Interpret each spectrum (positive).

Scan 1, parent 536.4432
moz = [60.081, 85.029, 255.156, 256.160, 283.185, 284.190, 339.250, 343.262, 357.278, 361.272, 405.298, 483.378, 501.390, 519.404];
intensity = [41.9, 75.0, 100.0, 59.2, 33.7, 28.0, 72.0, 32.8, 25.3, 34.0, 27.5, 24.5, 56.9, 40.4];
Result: Low-mass fragments fit 85.029 C4H5O2+, 60.081 C3H10N+. Possible markers: 85.029 (the acylcarnitine marker).

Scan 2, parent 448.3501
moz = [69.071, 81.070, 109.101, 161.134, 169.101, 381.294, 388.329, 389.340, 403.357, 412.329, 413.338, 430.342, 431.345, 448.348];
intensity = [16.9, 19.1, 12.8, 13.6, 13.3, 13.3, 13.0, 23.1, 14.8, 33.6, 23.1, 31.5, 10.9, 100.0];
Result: Precursor loses H2O to 430.342, 2 H2O to 412.329, C2H4O2 to 388.329. Low-mass fragments fit 169.101 C13H13+, 109.101 C8H13+, 81.070 C6H9+, 69.071 C5H9+.

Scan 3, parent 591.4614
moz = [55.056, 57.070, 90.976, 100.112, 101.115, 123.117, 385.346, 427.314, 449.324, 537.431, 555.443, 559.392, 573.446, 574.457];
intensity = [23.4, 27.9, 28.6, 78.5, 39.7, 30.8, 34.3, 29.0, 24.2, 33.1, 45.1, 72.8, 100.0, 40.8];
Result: Precursor loses 2 H2O to 555.443, 3 H2O to 537.431. Low-mass fragments fit 123.117 C9H15+, 100.112 C6H14N+, 57.070 C4H9+.

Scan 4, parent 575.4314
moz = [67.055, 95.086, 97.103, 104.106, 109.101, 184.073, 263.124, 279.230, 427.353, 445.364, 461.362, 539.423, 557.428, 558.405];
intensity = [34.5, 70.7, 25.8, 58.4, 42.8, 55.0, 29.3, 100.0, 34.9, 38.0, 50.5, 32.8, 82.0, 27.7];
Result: Precursor loses NH3 to 558.405. Low-mass fragments fit 109.101 C8H13+, 104.106 C5H14NO+, 95.086 C7H11+. Possible markers: 104.106 (choline).

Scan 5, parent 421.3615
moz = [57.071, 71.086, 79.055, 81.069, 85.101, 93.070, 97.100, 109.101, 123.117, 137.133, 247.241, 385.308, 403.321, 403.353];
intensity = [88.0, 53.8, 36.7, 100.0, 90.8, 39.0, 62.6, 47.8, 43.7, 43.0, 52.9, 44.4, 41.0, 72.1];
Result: Precursor loses H2O to 403.353. Ranked ion formulas (unconfirmed): C22H49N2O5+, score 0.86. If right, neutral C22H48N2O5, [M+H]+. If C22H49N2O5+: fragments: 403.353 C22H47N2O4+, 137.133 C10H17+, 123.117 C9H15+, 109.101 C8H13+, 93.070 C7H9+, 85.101 C6H13+, 81.069 C6H9+, 79.055 C6H7+, 71.086 C5H11+, 57.071 C4H9+.

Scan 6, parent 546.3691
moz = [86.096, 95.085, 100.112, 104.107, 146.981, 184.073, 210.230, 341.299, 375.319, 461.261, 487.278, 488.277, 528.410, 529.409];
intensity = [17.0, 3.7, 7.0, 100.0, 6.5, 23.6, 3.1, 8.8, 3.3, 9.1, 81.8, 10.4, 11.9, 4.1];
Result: Low-mass fragments fit 104.107 C5H14NO+, 100.112 C6H14N+, 86.096 C5H12N+. Possible markers: 104.107 (choline).

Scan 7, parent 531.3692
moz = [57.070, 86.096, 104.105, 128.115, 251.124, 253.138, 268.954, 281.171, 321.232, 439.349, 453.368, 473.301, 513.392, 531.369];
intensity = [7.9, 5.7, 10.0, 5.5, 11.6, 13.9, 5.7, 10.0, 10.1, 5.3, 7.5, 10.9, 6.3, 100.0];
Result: Low-mass fragments fit 86.096 C5H12N+, 57.070 C4H9+. Possible markers: 86.096 (leucine or isoleucine immonium).

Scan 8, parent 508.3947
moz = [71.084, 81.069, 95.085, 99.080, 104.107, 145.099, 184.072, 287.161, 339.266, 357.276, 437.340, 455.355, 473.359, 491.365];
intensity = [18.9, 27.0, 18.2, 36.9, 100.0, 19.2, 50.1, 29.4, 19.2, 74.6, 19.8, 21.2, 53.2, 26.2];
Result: Precursor loses H2O + NH3 to 473.359. Low-mass fragments fit 104.107 C5H14NO+, 95.085 C7H11+, 81.069 C6H9+. Possible markers: 104.107 (choline).

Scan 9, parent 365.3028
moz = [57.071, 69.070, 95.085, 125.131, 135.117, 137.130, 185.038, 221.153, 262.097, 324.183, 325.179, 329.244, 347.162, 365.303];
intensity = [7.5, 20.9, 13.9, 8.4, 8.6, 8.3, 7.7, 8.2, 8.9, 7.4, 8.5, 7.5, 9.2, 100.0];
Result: Low-mass fragments fit 135.117 C10H15+, 95.085 C7H11+, 69.070 C5H9+.

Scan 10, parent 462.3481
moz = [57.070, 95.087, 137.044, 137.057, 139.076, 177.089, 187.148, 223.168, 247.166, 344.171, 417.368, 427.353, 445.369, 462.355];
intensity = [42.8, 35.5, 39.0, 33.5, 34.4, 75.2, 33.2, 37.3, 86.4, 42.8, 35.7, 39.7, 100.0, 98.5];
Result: Low-mass fragments fit 57.070 C4H9+.

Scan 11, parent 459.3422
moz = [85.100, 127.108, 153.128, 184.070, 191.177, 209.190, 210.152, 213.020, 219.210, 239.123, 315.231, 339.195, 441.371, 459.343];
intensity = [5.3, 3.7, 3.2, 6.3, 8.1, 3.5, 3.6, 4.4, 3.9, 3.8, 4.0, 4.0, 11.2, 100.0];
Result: Low-mass fragments fit 153.128 C10H17O+.

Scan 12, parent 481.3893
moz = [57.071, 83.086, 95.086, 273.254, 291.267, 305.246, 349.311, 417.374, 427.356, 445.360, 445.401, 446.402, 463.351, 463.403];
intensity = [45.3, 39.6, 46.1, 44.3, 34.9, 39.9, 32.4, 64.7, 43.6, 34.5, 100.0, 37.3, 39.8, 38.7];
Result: Precursor loses CH2O2 + H2O to 417.374. Low-mass fragments fit 95.086 C7H11+, 83.086 C6H11+.

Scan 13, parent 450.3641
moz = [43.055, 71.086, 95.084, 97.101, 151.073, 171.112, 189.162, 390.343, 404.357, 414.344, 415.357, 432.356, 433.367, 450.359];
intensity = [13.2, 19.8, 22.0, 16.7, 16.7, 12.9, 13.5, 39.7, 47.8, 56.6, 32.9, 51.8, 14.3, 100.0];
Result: Precursor loses H2O to 432.356, 2 H2O to 414.344, C2H4O2 to 390.343. Low-mass fragments fit 97.101 C7H13+, 71.086 C5H11+.

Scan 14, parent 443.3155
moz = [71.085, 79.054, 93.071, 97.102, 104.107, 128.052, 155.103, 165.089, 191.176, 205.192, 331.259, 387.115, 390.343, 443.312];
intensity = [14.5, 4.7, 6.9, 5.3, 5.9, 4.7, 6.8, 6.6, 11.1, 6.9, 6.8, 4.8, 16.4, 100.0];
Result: Low-mass fragments fit 104.107 C5H14NO+, 79.054 C6H7+, 71.085 C5H11+. Possible markers: 104.107 (choline).

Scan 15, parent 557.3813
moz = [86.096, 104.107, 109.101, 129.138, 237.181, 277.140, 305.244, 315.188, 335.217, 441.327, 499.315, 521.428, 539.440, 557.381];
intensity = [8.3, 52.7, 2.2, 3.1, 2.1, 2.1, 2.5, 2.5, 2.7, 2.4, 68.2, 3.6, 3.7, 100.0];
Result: Low-mass fragments fit 104.107 C5H14NO+, 86.096 C5H12N+. Possible markers: 104.107 (choline).

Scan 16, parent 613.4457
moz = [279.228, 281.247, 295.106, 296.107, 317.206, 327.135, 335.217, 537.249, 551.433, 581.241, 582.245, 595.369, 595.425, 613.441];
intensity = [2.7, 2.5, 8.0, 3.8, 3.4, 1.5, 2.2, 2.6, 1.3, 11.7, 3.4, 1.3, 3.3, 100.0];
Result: No annotation.

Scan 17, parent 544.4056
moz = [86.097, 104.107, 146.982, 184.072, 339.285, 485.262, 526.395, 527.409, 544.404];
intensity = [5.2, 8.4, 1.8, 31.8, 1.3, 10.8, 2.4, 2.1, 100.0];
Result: Low-mass fragments fit 104.107 C5H14NO+, 86.097 C5H12N+. Possible markers: 104.107 (choline).

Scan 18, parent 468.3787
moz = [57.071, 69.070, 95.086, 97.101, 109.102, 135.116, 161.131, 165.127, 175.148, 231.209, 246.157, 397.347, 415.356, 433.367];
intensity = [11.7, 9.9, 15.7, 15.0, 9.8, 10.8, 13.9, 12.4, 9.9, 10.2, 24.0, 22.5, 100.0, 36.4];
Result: Low-mass fragments fit 165.127 C11H17O+, 135.116 C10H15+, 97.101 C7H13+, 95.086 C7H11+, 69.070 C5H9+. Ranked ion formulas (unconfirmed): C26H50N3O4+, score 0.23.

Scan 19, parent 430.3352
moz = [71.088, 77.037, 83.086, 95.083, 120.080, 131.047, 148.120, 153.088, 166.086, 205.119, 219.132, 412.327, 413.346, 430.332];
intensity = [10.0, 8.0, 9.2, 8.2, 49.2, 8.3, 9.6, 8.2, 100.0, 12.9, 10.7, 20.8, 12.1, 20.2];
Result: Precursor loses H2O to 412.327. Low-mass fragments fit 83.086 C6H11+.

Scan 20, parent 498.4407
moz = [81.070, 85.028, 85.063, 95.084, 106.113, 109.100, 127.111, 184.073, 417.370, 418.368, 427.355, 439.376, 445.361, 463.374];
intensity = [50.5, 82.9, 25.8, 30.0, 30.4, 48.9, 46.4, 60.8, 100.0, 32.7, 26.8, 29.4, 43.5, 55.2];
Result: Low-mass fragments fit 109.100 C8H13+, 85.028 C4H5O2+, 81.070 C6H9+.

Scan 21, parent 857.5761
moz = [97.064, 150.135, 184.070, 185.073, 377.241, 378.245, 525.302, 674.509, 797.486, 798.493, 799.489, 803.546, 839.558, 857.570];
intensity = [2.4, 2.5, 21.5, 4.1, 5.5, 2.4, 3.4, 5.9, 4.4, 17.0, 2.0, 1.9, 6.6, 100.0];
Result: No annotation.

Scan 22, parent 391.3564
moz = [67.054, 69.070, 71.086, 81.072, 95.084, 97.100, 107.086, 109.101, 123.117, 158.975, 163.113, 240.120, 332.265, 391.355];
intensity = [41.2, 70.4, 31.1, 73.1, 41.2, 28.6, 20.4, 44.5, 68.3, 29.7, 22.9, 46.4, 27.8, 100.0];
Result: Composition C26H47O2+; not identified further. This scan alone may not settle the call.

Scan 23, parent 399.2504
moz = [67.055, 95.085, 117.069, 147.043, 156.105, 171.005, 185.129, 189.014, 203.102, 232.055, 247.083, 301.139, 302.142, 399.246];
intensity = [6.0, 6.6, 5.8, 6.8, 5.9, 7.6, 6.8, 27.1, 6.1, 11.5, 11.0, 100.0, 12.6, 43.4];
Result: Ion C23H36NaO4+, likely [M+Na]+ of C23H36O4; structure open.
Fragment ions: 67.055: C5H7+; 95.085: C7H11+; 117.069: C9H9+; 147.043: C9H7O2+; 301.139: C16H22NaO4+ loss of C7H14; 399.246: precursor

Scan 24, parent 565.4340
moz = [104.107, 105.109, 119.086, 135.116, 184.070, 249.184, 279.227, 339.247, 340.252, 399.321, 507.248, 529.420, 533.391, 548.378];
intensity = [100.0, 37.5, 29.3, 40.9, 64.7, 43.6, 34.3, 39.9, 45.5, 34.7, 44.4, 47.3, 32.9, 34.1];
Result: Low-mass fragments fit 119.086 C9H11+, 104.107 C5H14NO+. Possible markers: 104.107 (choline).

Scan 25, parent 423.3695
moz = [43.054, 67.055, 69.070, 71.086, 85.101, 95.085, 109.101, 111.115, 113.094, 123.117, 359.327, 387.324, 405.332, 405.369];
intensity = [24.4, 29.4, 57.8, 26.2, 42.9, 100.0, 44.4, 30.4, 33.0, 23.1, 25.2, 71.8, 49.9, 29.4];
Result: Low-mass fragments fit 123.117 C9H15+, 109.101 C8H13+, 95.085 C7H11+, 85.101 C6H13+, 71.086 C5H11+, 69.070 C5H9+, 43.054 C3H7+.

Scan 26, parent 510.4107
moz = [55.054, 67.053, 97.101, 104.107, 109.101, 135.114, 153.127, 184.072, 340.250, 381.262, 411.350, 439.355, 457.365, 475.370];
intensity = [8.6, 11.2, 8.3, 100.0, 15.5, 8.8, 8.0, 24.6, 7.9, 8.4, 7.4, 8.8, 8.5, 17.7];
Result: Low-mass fragments fit 109.101 C8H13+, 104.107 C5H14NO+, 97.101 C7H13+, 55.054 C4H7+. Possible markers: 104.107 (choline).

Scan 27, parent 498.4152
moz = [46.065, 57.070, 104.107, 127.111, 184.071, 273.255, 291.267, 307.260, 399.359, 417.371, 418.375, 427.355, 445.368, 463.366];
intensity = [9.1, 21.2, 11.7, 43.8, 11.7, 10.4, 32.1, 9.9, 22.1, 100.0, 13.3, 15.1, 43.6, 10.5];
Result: Ranked ion formulas (unconfirmed): C29H56NO5+, score 0.51. If C29H56NO5+: fragment formulas: 445.368 C29H49O3+, 427.355 C29H47O2+, 417.371 C28H49O2+, 291.267 C20H35O+, 127.111 C8H15O+, 104.107 C5H14NO+, 57.070 C4H9+, 46.065 C2H8N+.

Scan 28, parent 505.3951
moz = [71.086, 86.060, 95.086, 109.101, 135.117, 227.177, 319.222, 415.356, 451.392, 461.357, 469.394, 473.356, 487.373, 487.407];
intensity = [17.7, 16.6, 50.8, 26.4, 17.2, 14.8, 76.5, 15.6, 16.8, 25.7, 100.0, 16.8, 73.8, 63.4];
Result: Low-mass fragments fit 135.117 C10H15+, 109.101 C8H13+, 95.086 C7H11+, 86.060 C4H8NO+, 71.086 C5H11+.

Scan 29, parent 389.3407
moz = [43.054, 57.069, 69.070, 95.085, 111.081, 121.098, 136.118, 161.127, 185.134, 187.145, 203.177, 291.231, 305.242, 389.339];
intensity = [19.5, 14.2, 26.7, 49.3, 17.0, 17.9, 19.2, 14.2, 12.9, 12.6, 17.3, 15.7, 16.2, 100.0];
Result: Best ion formula, uncertain: C26H45O2+.
Fragment ions: 43.054: C3H7+; 57.069: C4H9+; 69.070: C5H9+; 95.085: C7H11+; 111.081: C7H11O+; 291.231: C19H31O2+ loss of C7H14; 389.339: precursor

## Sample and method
Organism or sample type: Homo sapiens
Instrument: 6545 Q-TOF LC/MS
Dataset: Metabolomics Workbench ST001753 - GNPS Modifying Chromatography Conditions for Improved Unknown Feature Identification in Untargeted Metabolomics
Keywords: GNPS
MassIVE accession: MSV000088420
